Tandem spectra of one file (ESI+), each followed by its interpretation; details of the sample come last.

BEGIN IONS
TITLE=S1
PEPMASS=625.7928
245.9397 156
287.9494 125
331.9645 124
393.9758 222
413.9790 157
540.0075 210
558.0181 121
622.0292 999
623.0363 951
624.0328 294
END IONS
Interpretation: Reads as inorganic or metal-containing ion. Confidence 0.80. Retention time: 2.8 min.

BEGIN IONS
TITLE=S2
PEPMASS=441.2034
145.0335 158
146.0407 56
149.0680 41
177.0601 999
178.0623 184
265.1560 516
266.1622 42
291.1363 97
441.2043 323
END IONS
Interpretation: The ion is C24H29N2O6+. This scan alone may not settle the call. Some main peaks are unassigned, so the spectrum may be mixed. Retention time: 3.5 min.

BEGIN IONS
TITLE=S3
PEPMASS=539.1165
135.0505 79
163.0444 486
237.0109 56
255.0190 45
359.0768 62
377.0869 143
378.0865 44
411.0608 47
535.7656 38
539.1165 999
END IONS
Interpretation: The ion is C25H24NaO12+. Retention time: 2.9 min.

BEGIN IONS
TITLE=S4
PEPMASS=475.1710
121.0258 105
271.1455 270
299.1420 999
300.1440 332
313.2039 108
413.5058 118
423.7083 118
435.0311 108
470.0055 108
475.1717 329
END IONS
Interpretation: No formula scored well. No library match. Retention time: 3.4 min.

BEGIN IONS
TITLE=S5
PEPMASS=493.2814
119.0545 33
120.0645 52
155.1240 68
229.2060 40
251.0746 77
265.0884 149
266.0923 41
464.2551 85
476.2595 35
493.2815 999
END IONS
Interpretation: Tentatively O=C1C2c3cc(ccc3OC2c2ccc(O)cc2)C2CC(O)=NCCCN1CCCCNCCCN2 or a related isomer (C28H36N4O4, [M+H]+). This scan alone may not settle the call. Confidence 0.51. Retention time: 2.4 min.
Structure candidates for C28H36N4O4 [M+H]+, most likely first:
- 0.38 O=C1C2c3cc(ccc3OC2c2ccc(O)cc2)C2CC(O)=NCCCN1CCCCNCCCN2
- 0.11 O=C1CC2NCCCNCCCCN(CCCN1)C(=O)C1c3c(cccc32)OC1c1ccc(O)cc1
- 0.05 O=C1CC2NCCCNCCCCN(CCCN1)C(=O)C=Cc1ccc(O)c(c1)Oc1ccc2cc1
- 0.46 other
Fragment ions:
- m/z 464.2551 C27H34N3O4+ (CH3N lost)
- m/z 493.2815 C28H37N4O4+ (precursor)

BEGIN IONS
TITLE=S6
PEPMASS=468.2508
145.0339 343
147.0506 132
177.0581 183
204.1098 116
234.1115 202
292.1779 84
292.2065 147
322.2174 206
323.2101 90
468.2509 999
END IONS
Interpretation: Tentative composition C26H34N3O5+. Retention time: 2.9 min.

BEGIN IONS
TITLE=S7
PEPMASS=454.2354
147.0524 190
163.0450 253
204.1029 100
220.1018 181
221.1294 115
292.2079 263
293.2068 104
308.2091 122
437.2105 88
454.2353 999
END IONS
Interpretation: Likely formula C25H31N3O5 ([M+H]+, ion C25H32N3O5+). Retention time: 2.6 min.

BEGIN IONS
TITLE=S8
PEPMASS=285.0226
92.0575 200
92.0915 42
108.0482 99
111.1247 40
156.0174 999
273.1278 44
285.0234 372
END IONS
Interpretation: Tentative composition C10H10ClN4O2S+. Some main peaks are unassigned, so the spectrum may be mixed. Retention time: 2.5 min.

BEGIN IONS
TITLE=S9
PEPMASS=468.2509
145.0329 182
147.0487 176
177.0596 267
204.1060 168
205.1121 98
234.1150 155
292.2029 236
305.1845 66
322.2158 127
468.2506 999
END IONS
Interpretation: Likely formula C26H33N3O5 ([M+H]+, ion C26H34N3O5+). Retention time: 2.8 min.

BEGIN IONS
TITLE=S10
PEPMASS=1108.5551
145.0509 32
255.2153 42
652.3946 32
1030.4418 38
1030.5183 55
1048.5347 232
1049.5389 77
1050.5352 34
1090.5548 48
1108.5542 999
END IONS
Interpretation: Tentative composition C52H86NO24+. Confidence 0.59. Retention time: 3.2 min.
Fragment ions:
- m/z 145.0509 C6H9O4+
- m/z 652.3946 C31H58NO13+
- m/z 1030.5183 C50H80NO21+ (C2H6O3 lost)
- m/z 1048.5347 C50H82NO22+ (C2H4O2 lost)
- m/z 1108.5542 C52H86NO24+ (precursor)

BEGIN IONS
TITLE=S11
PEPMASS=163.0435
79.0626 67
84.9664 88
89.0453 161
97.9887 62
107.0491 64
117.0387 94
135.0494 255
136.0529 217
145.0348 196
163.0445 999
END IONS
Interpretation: Mass differences fit CO to 135.0494, CH2O2 to 117.0387. No formula scored well. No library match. Retention time: 2.9 min.

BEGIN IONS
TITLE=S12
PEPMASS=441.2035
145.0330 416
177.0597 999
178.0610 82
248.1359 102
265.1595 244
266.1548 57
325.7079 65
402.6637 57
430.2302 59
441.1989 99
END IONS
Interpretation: The ion is C24H29N2O6+. Some main peaks are unassigned, so the spectrum may be mixed. Retention time: 3.4 min.

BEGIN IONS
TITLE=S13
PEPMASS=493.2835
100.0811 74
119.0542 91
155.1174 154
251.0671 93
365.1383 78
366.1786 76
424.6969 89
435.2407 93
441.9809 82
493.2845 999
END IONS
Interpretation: Tentative composition C28H37N4O4+. This scan alone may not settle the call. Retention time: 2.4 min.

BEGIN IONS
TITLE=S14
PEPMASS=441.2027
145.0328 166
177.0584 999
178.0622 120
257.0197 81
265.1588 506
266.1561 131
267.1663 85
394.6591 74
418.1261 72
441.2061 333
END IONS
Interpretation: [M+H]+ of C24H28N2O6; probably Diferuloyl putrescine, COc1cc(C=CC(=O)NCCCCNC(=O)C=Cc2ccc(O)c(OC)c2)ccc1O or a near isomer. Likely class: Cinnamic acids and derivatives. Confidence 0.75. Retention time: 3.4 min.
Structure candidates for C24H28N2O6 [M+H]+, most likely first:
- 0.43 Diferuloyl putrescine, COc1cc(C=CC(=O)NCCCCNC(=O)C=Cc2ccc(O)c(OC)c2)ccc1O
- 0.12 COc1ccc(C=CC(=O)NCCCCNC(=O)C=Cc2ccc(OC)c(O)c2)cc1O
- 0.45 other
Fragment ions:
- m/z 265.1588 C19H21O+
- m/z 266.1561 C18H20NO+
- m/z 441.2061 C24H29N2O6+ (precursor)

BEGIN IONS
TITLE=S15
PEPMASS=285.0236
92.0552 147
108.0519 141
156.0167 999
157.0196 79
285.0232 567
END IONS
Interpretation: The ion is C10H10ClN4O2S+. This scan alone may not settle the call. Some main peaks are unassigned, so the spectrum may be mixed. Retention time: 2.5 min.

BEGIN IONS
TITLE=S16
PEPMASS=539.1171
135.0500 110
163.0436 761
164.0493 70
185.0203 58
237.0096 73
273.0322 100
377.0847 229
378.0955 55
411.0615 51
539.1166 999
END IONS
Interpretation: The ion is C25H24NaO12+. Retention time: 3.0 min.

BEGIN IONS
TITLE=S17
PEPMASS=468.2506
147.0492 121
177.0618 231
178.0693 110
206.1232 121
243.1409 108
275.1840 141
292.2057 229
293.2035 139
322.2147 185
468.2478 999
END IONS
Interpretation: The ion is C26H34N3O5+. This scan alone may not settle the call. Retention time: 2.8 min.

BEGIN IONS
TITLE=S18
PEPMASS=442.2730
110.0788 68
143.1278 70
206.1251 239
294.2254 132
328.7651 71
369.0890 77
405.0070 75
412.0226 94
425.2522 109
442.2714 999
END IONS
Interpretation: Tentative composition C25H36N3O4+. This scan alone may not settle the call. Retention time: 2.6 min.

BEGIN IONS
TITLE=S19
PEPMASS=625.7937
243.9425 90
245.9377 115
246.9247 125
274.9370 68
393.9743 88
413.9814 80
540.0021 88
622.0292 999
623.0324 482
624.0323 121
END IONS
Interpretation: Reads as inorganic or metal-containing ion. Confidence 0.80. Retention time: 2.6 min.

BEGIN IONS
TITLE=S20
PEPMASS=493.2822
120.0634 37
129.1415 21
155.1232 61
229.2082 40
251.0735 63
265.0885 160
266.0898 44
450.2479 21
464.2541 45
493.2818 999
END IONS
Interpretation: Likely formula C28H36N4O4 ([M+H]+, ion C28H37N4O4+). Confidence 0.86. Retention time: 2.5 min.
Structure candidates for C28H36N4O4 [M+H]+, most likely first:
- 0.27 O=C1C2c3cc(ccc3OC2c2ccc(O)cc2)C2CC(O)=NCCCN1CCCCNCCCN2
- 0.15 O=C1CC2NCCCNCCCCN(CCCN1)C(=O)C=Cc1ccc(O)c(c1)Oc1ccc2cc1
- 0.14 O=C1CC2NCCCNCCCCN(CCCN1)C(=O)C1c3c(cccc32)OC1c1ccc(O)cc1
- 0.44 other
Fragment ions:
- m/z 464.2541 C27H34N3O4+ (CH3N lost)
- m/z 493.2818 C28H37N4O4+ (precursor)

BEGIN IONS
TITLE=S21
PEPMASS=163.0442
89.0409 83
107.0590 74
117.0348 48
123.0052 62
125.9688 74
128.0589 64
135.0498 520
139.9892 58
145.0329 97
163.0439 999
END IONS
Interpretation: Mass differences fit H2O to 145.0329, CO to 135.0498. No formula scored well. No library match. Retention time: 2.9 min.

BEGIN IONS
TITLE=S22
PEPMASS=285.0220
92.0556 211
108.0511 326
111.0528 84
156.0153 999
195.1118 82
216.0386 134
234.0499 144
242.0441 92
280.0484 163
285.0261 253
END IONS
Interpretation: Tentative composition C10H10ClN4O2S+. Some main peaks are unassigned, so the spectrum may be mixed. Retention time: 2.6 min.

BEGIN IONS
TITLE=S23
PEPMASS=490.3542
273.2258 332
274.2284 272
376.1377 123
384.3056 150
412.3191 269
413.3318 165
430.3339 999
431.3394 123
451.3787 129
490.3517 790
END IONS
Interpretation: Tentative composition C29H48NO5+. Likely class: Steroids and steroid derivatives. Confidence 0.80. Retention time: 3.2 min.
Fragment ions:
- m/z 412.3191 C27H42NO2+ (C2H6O3 lost)
- m/z 430.3339 C27H44NO3+ (C2H4O2 lost)
- m/z 490.3517 C29H48NO5+ (precursor)

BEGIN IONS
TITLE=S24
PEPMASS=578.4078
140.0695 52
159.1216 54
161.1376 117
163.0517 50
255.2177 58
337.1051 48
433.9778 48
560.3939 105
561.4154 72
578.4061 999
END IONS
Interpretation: Tentative composition C33H56NO7+. This scan alone may not settle the call. Retention time: 3.5 min.

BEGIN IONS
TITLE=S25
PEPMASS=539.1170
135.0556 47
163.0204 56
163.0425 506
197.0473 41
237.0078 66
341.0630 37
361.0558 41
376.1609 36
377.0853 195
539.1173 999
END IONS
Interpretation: The ion is C25H24NaO12+. Retention time: 2.9 min.

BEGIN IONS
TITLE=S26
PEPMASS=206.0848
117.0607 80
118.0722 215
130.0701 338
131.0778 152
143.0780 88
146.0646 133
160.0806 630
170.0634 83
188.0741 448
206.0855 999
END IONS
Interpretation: Tentative composition C8H16NO3S+. This scan alone may not settle the call. Retention time: 2.6 min.

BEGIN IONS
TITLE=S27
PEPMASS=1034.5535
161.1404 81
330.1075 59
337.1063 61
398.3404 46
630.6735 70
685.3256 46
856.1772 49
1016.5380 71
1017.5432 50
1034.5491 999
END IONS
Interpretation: Likely formula C50H83NO21 ([M+H]+, ion C50H84NO21+). Likely class: Steroids and steroid derivatives. Confidence 0.75. Retention time: 3.5 min.
Structure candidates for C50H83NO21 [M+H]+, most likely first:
- 0.07 CC1CCC2(NC1)OC1CC3C4CCC5CC(OC6OC(CO)C(OC7OC(CO)C(OC8OCC(O)C(O)C8O)C(O)C7OC7OC(CO)C(O)C(O)C7O)C(O)C6O)CCC5(C)C4CCC3(C)C1C2C
- 0.06 Tomatine, CC1CCC2(NC1)OC1CC3C4CCC5CC(OC6OC(CO)C(OC7OC(CO)C(O)C(OC8OCC(O)C(O)C8O)C7OC7OC(CO)C(O)C(O)C7O)C(O)C6O)CCC5(C)C4CCC3(C)C1C2C
- 0.06 CC1CCC2(NC1)OC1CC3C4CCC5CC(OC6OC(CO)C(OC7OC(CO)C(O)C(OC8OCC(O)C(O)C8O)C7O)C(O)C6OC6OC(CO)C(O)C(O)C6O)CCC5(C)C4CCC3(C)C1C2C
- 0.04 CC1CCC2(NC1)OC1CC3C4CCC5CC(OC6OC(CO)C(OC7OC(CO)C(O)C(O)C7OC7OC(CO)C(O)C(O)C7O)C(OC7OCC(O)C(O)C7O)C6O)CCC5(C)C4CCC3(C)C1C2C
- 0.77 other
Fragment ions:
- m/z 337.1063 C20H17O5+
- m/z 398.3404 C27H44NO+
- m/z 685.3256 C30H53O17+
- m/z 1016.5380 C50H82NO20+ (H2O lost)
- m/z 1034.5491 C50H84NO21+ (precursor)

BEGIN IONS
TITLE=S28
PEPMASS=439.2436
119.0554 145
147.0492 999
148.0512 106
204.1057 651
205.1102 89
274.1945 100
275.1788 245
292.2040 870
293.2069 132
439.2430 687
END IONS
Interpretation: Tentative composition C25H32N3O4+. What was isolated is the M+1 isotope of that ion. Retention time: 2.8 min.

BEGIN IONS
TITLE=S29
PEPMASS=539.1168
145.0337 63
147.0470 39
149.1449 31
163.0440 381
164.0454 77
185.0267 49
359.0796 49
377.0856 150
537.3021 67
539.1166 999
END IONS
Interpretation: Likely formula C25H24O12 ([M+Na]+, ion C25H24NaO12+). Retention time: 2.9 min.

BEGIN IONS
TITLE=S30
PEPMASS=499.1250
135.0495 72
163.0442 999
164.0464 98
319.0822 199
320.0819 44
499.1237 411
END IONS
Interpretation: The ion is C25H23O11+. This scan alone may not settle the call. Retention time: 3.0 min.

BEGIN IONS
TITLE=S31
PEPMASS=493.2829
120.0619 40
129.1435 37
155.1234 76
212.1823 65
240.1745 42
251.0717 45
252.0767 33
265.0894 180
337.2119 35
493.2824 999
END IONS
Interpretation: Tentatively O=C1C2c3cc(ccc3OC2c2ccc(O)cc2)C2CC(O)=NCCCN1CCCCNCCCN2 or a related isomer (C28H36N4O4, [M+H]+). This scan alone may not settle the call. Confidence 0.51. Retention time: 2.4 min.
Structure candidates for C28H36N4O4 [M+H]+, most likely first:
- 0.34 O=C1C2c3cc(ccc3OC2c2ccc(O)cc2)C2CC(O)=NCCCN1CCCCNCCCN2
- 0.10 O=C1CC2NCCCNCCCCN(CCCN1)C(=O)C1c3c(cccc32)OC1c1ccc(O)cc1
- 0.05 O=C1CC2NCCCNCCCCN(CCCN1)C(=O)C=Cc1ccc(O)c(c1)Oc1ccc2cc1
- 0.51 other
Fragment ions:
- m/z 240.1745 C17H22N+
- m/z 251.0717 C16H11O3+
- m/z 252.0767 C14H10N3O2+
- m/z 337.2119 C18H29N2O4+
- m/z 493.2824 C28H37N4O4+ (precursor)

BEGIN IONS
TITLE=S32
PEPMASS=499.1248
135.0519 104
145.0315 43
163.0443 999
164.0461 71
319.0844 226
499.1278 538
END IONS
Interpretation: The ion is C25H23O11+. This scan alone may not settle the call. Retention time: 3.0 min.

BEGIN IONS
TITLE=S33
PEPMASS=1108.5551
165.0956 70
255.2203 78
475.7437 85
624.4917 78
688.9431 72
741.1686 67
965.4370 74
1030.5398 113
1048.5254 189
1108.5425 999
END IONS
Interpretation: Tentative composition C52H86NO24+. Retention time: 3.2 min.

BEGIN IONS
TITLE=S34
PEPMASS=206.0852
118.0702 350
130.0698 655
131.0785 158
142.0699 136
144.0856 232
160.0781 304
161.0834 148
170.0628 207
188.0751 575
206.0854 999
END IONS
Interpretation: Tentative composition C8H16NO3S+. This scan alone may not settle the call. Confidence 0.73. Retention time: 2.5 min.
Fragment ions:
- m/z 130.0698 C6H12NS+ (C2H4O3 lost)
- m/z 160.0781 C7H14NOS+ (CH2O2 lost)
- m/z 170.0628 C8H12NOS+ (2 H2O lost)
- m/z 188.0751 C8H14NO2S+ (H2O lost)
- m/z 206.0854 C8H16NO3S+ (precursor)

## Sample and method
Species: Homo sapiens
Instrument: impact
Preparation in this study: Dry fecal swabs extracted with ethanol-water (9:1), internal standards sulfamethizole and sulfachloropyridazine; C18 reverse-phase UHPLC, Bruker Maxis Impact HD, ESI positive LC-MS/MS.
Time: day 18
Extract: ethanol-water (9:1)
Method: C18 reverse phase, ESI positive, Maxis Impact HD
Clinical group: healthy
Material: feces
Dataset: Malawi Legume Study
MassIVE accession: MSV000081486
